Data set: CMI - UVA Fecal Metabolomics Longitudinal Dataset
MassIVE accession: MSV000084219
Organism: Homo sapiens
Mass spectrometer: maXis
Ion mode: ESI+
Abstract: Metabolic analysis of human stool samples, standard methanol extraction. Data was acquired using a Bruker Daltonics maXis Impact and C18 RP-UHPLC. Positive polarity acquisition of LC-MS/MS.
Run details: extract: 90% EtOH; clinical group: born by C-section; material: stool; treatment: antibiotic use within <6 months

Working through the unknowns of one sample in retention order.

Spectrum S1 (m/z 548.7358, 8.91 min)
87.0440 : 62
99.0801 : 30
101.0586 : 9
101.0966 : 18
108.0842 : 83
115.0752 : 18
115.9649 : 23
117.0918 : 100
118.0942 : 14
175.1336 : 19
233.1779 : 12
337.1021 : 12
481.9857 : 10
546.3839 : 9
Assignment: By mass alone: 117.0918 C6H13O2+, 101.0966 C6H13O+, 87.0440 C4H7O2+.

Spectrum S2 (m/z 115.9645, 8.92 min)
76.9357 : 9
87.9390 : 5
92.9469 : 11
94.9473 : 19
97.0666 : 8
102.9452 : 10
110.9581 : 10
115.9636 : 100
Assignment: Likely inorganic or metal-containing ion. Estimated probability 0.80.

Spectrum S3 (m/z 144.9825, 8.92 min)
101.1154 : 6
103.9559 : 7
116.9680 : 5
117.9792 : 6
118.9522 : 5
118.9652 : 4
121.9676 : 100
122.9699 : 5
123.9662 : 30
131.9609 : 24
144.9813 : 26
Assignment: Likely inorganic or metal-containing ion. Estimated probability 0.80.
